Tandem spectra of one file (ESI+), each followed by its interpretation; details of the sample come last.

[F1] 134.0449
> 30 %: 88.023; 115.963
Best ion formula, uncertain: C4H8NO4+. This scan alone may not settle the call. Much of the strong signal is not assigned to this ion. RT = 5.9 min Energy setting: 35.

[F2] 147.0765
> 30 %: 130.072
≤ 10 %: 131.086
Best ion formula, uncertain: C5H11N2O3+. This scan alone may not settle the call. Much of the strong signal is not assigned to this ion. RT = 5.9 min Energy setting: 35.

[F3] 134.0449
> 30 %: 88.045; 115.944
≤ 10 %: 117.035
Best ion formula, uncertain: C4H8NO4+. This scan alone may not settle the call. Much of the strong signal is not assigned to this ion. RT = 5.9 min Energy setting: 35.

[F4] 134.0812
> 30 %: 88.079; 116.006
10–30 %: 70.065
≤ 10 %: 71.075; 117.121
Best ion formula, uncertain: C5H12NO3+. This scan alone may not settle the call. Much of the strong signal is not assigned to this ion. RT = 6.0 min Energy setting: 35.

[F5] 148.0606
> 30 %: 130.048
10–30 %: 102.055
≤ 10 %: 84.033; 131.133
Likely formula C5H9NO4 ([M+H]+, ion C5H10NO4+). RT = 6.1 min Energy setting: 35.

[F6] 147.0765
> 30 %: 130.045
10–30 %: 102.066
Best ion formula, uncertain: C5H11N2O3+. Much of the strong signal is not assigned to this ion. RT = 6.0 min Energy setting: 35.

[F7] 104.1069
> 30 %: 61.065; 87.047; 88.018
The ion is C5H14NO+. This scan alone may not settle the call. Much of the strong signal is not assigned to this ion. RT = 6.0 min Energy setting: 35.

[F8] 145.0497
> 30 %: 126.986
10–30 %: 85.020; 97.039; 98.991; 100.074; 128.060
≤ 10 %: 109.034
Best ion formula, uncertain: C6H9O4+. Much of the strong signal is not assigned to this ion. RT = 6.2 min Energy setting: 35.

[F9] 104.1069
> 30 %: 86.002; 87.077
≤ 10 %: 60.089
Best ion formula, uncertain: C5H14NO+. RT = 6.1 min Energy setting: 35.

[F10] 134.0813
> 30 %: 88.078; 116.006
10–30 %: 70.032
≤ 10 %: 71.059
Best ion formula, uncertain: C5H12NO3+. Much of the strong signal is not assigned to this ion. RT = 6.1 min Energy setting: 35.

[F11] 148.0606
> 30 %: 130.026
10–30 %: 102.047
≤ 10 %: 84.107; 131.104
Best ion formula, uncertain: C5H10NO4+. RT = 6.2 min Energy setting: 35.

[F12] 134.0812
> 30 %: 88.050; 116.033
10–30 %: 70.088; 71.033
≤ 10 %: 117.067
Best ion formula, uncertain: C5H12NO3+. Much of the strong signal is not assigned to this ion. RT = 6.0 min Energy setting: 35.

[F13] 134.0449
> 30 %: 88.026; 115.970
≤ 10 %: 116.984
The ion is C4H8NO4+. Much of the strong signal is not assigned to this ion. RT = 5.9 min Energy setting: 35.

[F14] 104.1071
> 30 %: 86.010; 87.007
Best ion formula, uncertain: C5H14NO+. This scan alone may not settle the call. Much of the strong signal is not assigned to this ion. RT = 6.2 min Energy setting: 35.

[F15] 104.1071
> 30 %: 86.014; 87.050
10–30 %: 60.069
Best ion formula, uncertain: C5H14NO+. This scan alone may not settle the call. Much of the strong signal is not assigned to this ion. RT = 6.2 min Energy setting: 35.

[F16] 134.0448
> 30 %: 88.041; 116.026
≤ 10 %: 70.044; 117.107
Best ion formula, uncertain: C4H8NO4+. Much of the strong signal is not assigned to this ion. RT = 6.0 min Energy setting: 35.

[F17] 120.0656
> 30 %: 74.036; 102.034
Best ion formula, uncertain: C4H10NO3+. RT = 5.9 min Energy setting: 35.
Chance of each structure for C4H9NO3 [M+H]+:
  3-hydroxy-N-methoxypropanamide, CONC(=O)CCO 0.09
  O-methylserine, COCC(N)C(=O)O 0.07
  something else 0.84

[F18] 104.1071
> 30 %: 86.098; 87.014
Best ion formula, uncertain: C5H14NO+. This scan alone may not settle the call. Much of the strong signal is not assigned to this ion. RT = 6.2 min Energy setting: 35.

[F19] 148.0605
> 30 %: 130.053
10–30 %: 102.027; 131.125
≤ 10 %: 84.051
Best ion formula, uncertain: C5H10NO4+. RT = 6.0 min Energy setting: 35.

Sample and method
Listed for the study as a whole: Jatropha curcas, blank sample
Instrument: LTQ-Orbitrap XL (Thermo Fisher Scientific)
Run details: dev stage: stage 2; tissue: fruit; isolate: KDRI2022_SE15_JC0002; organism: Jatropha curcas
Data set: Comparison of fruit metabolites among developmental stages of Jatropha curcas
